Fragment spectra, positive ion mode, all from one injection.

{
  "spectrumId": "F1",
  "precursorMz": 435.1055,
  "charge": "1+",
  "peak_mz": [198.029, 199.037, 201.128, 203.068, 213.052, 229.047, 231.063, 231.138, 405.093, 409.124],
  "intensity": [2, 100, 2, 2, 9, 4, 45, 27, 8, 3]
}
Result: C22H20NaO8+; most likely C22H20O8 as [M+Na]+. No structure assigned. RT 4.5 min.
Peaks: m/z 231.063 C11H12NaO4+; m/z 229.047 C11H10NaO4+; m/z 213.052 C11H10NaO3+; m/z 199.037 C10H8NaO3+
Candidates for C22H20O8 [M+Na]+, with the chance of each: COC1CCC23Oc4cccc5c4C(Oc4ccc(O)c1c42)(O3)C(OC)C(O)C5=O (in silico) (0.11); other (0.89)

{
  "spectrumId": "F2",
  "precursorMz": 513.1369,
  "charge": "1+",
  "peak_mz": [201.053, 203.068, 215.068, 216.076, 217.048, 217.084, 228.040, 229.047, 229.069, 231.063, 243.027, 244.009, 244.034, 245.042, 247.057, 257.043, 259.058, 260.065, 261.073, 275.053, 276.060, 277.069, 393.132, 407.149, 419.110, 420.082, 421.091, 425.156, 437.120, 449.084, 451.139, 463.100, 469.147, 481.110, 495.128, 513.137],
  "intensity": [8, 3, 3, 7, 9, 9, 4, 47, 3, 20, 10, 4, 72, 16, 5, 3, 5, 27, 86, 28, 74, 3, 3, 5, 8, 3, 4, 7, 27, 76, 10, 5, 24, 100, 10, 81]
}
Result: C24H26NaO11+; most likely C24H26O11 as [M+Na]+. No structure assigned. RT 4.6 min.
Peaks: m/z 513.137 C24H26NaO11+ (precursor); m/z 495.128 C24H24NaO10+ (H2O lost); m/z 481.110 C23H22NaO10+ (CH4O lost); m/z 469.147 C23H26NaO9+ (CO2 lost); m/z 451.139 C23H24NaO8+ (CH2O3 lost); m/z 421.091 C21H18NaO8+ (C3H8O3 lost); m/z 419.110 C22H20NaO7+ (C2H6O4 lost); m/z 276.060 C12H13NaO6+•; m/z 275.053 C12H12NaO6+; m/z 261.073 C12H14NaO5+; m/z 260.065 C12H13NaO5+•; m/z 259.058 C12H12NaO5+; m/z 247.057 C11H12NaO5+; m/z 245.042 C11H10NaO5+; m/z 244.034 C11H9NaO5+•; m/z 243.027 C11H8NaO5+; m/z 231.063 C11H12NaO4+; m/z 229.047 C11H10NaO4+; m/z 217.084 C11H14NaO3+; m/z 217.048 C10H10NaO4+; m/z 201.053 C10H10NaO3+

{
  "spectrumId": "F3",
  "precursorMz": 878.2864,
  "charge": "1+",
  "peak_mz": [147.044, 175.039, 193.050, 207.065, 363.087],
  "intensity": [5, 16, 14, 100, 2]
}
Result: Best ion formula, uncertain: C44H48NO18+. Another ion of the same compound would help confirm this. RT 4.6 min.
Peaks: m/z 207.065 C11H11O4+; m/z 193.050 C10H9O4+; m/z 175.039 C10H7O3+; m/z 147.044 C9H7O2+

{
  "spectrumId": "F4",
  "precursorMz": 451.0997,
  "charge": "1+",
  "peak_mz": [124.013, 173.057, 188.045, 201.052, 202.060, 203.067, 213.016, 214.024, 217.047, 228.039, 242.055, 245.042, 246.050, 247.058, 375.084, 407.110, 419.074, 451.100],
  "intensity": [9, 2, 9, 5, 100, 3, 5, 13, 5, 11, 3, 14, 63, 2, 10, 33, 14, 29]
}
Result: C22H20NaO9+; most likely C22H20O9 as [M+Na]+. No structure assigned. RT 4.6 min.
Peaks: m/z 451.100 C22H20NaO9+ (precursor); m/z 419.074 C21H16NaO8+ (CH4O lost); m/z 407.110 C21H20NaO7+ (CO2 lost); m/z 375.084 C20H16NaO6+ (C2H4O3 lost); m/z 246.050 C11H11NaO5+•; m/z 245.042 C11H10NaO5+; m/z 228.039 C11H9NaO4+•; m/z 217.047 C10H10NaO4+; m/z 214.024 C10H7NaO4+•; m/z 213.016 C10H6NaO4+; m/z 202.060 C10H11NaO3+•; m/z 201.052 C10H10NaO3+

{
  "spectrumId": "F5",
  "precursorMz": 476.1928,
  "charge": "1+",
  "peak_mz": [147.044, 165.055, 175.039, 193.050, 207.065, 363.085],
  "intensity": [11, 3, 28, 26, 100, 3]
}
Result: Formula candidates: C24H30NO9+ (score 0.09, explains 84%). RT 4.6 min.

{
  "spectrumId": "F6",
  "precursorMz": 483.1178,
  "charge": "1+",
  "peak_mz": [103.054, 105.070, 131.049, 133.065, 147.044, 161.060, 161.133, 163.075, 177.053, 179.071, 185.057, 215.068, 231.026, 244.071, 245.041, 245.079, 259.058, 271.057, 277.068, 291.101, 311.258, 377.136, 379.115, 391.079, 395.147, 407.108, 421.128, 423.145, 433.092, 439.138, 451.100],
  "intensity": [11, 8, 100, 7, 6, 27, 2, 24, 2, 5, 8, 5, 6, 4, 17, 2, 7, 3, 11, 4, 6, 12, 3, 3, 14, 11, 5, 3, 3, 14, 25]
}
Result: Low-mass fragments fit 105.070 C8H9+, 103.054 C8H7+. RT 4.6 min.

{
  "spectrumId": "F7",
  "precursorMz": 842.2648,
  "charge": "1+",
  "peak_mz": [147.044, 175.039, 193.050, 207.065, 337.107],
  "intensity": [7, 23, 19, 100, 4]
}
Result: Best ion formula, uncertain: C44H44NO16+. Another ion of the same compound would help confirm this. RT 4.7 min.
Peaks: m/z 207.065 C11H11O4+; m/z 193.050 C10H9O4+; m/z 175.039 C10H7O3+; m/z 147.044 C9H7O2+

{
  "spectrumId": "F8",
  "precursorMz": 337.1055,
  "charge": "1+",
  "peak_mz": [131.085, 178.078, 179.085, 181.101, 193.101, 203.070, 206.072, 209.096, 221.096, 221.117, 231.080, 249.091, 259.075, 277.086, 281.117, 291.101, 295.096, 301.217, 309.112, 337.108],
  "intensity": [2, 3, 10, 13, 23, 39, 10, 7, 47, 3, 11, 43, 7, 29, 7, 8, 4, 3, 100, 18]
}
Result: Best ion formula, uncertain: C20H17O5+. RT 4.7 min.
Peaks: m/z 337.108 C20H17O5+ (precursor); m/z 309.112 C19H17O4+ (CO lost); m/z 281.117 C18H17O3+ (C2O2 lost); m/z 277.086 C18H13O3+ (C2H4O2 lost); m/z 259.075 C18H11O2+ (C2H6O3 lost); m/z 249.091 C17H13O2+ (C3H4O3 lost); m/z 231.080 C17H11O+; m/z 221.096 C16H13O+; m/z 209.096 C15H13O+; m/z 203.070 C12H11O3+; m/z 193.101 C15H13+; m/z 181.101 C14H13+; m/z 179.085 C14H11+

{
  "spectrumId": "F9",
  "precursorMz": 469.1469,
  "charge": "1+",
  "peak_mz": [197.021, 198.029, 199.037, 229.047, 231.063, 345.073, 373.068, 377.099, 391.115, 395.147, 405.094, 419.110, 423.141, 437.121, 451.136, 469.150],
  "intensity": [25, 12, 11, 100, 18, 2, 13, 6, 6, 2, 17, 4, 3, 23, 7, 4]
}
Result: Best ion formula, uncertain: C23H26NaO9+. May be an in-source fragment. RT 4.8 min.
Peaks: m/z 469.150 C23H26NaO9+ (precursor); m/z 451.136 C23H24NaO8+ (H2O lost); m/z 437.121 C22H22NaO8+ (CH4O lost); m/z 391.115 C21H20NaO6+ (C2H6O3 lost); m/z 231.063 C11H12NaO4+; m/z 229.047 C11H10NaO4+; m/z 199.037 C10H8NaO3+; m/z 198.029 C10H7NaO3+•; m/z 197.021 C10H6NaO3+

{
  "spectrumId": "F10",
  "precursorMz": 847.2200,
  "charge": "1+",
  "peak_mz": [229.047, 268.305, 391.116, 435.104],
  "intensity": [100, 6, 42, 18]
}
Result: Best ion formula, uncertain: C44H40NaO16+. Another ion of the same compound would help confirm this. RT 4.8 min.
Peaks: m/z 391.116 C21H20NaO6+; m/z 229.047 C11H10NaO4+

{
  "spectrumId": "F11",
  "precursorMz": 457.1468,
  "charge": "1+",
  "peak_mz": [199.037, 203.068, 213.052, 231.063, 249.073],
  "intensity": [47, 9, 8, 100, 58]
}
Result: C22H26NaO9+; most likely C22H26O9 as [M+Na]+. No structure assigned. RT 4.8 min.
Peaks: m/z 249.073 C11H14NaO5+; m/z 231.063 C11H12NaO4+; m/z 213.052 C11H10NaO3+; m/z 203.068 C10H12NaO3+; m/z 199.037 C10H8NaO3+

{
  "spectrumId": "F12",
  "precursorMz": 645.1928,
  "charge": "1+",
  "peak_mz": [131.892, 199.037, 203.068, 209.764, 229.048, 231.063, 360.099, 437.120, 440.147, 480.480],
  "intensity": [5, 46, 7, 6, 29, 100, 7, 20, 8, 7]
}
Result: C33H34NaO12+; most likely C33H34O12 as [M+Na]+. No structure assigned. This scan alone may not settle the call. RT 4.8 min.
Peaks: m/z 231.063 C11H12NaO4+; m/z 229.048 C11H10NaO4+; m/z 203.068 C10H12NaO3+; m/z 199.037 C10H8NaO3+

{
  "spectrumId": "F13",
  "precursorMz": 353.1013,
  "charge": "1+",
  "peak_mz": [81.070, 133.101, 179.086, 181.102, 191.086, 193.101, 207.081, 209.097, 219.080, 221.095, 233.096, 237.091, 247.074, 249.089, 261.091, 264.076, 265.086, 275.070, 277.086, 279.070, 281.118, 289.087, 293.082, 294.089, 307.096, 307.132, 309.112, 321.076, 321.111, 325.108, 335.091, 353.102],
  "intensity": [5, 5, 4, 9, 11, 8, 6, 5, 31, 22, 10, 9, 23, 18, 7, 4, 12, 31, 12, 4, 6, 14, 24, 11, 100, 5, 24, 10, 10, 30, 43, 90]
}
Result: C20H17O6+; most likely C20H16O6 as [M+H]+. No structure assigned. RT 4.9 min.
Peaks: m/z 353.102 C20H17O6+ (precursor); m/z 325.108 C19H17O5+ (CO lost); m/z 321.076 C19H13O5+ (CH4O lost); m/z 309.112 C19H17O4+ (CO2 lost); m/z 307.096 C19H15O4+ (CH2O2 lost); m/z 294.089 C18H14O4+•; m/z 293.082 C18H13O4+ (C2H4O2 lost); m/z 289.087 C19H13O3+ (CH2O2 + H2O lost); m/z 281.118 C18H17O3+ (C2O3 lost); m/z 277.086 C18H13O3+ (C2H4O3 lost); m/z 275.070 C18H11O3+ (C2H6O3 lost); m/z 265.086 C17H13O3+ (C3H4O3 lost); m/z 261.091 C18H13O2+ (C2H4O4 lost); m/z 237.091 C16H13O2+; m/z 233.096 C17H13O+; m/z 219.080 C16H11O+; m/z 209.097 C15H13O+; m/z 207.081 C15H11O+; m/z 193.101 C15H13+; m/z 191.086 C15H11+; m/z 181.102 C14H13+; m/z 179.086 C14H11+; m/z 81.070 C6H9+

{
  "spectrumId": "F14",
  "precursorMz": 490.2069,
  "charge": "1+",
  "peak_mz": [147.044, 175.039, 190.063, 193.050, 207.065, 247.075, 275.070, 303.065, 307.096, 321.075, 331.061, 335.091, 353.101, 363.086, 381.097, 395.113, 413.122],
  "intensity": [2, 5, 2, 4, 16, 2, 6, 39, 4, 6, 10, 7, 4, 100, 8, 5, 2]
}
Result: Best ion formula, uncertain: C25H32NO9+. Some main peaks are unassigned, so the spectrum may be mixed. RT 4.9 min.

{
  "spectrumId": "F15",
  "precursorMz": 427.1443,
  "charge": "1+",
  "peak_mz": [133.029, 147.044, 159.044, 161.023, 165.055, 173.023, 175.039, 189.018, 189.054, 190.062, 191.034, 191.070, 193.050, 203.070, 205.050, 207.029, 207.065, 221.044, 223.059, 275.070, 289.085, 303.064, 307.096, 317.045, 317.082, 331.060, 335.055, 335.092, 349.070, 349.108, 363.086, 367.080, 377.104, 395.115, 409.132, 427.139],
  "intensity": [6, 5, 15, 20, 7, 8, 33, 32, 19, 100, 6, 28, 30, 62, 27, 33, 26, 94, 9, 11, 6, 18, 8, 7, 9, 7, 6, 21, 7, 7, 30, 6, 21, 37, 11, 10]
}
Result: Likely calcium adduct ion: CaC17H29N3O5S+. RT 4.9 min.

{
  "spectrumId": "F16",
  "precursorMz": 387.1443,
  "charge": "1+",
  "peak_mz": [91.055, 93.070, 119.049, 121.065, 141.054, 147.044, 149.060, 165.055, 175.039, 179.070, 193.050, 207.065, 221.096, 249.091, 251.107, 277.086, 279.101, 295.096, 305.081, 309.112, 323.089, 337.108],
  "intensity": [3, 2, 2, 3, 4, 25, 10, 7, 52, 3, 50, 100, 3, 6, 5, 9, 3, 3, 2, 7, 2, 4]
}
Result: C21H23O7+; most likely C21H22O7 as [M+H]+. No structure assigned. RT 4.9 min.
Peaks: m/z 309.112 C19H17O4+ (C2H6O3 lost); m/z 277.086 C18H13O3+; m/z 251.107 C17H15O2+; m/z 249.091 C17H13O2+; m/z 207.065 C11H11O4+; m/z 193.050 C10H9O4+; m/z 175.039 C10H7O3+; m/z 165.055 C9H9O3+; m/z 149.060 C9H9O2+; m/z 147.044 C9H7O2+; m/z 141.054 C7H9O3+

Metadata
Sample origin: Stachytarpheta cayennensis
Instrument: Q Exactive
Preparation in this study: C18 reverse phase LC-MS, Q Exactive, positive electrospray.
Sample: extract: methanol-water (4:1); material: plant; latitude and longitude as deposited: 21.63 N, 158.05 W; method: C18 reverse phase, positive mode, Q Exactive
Title: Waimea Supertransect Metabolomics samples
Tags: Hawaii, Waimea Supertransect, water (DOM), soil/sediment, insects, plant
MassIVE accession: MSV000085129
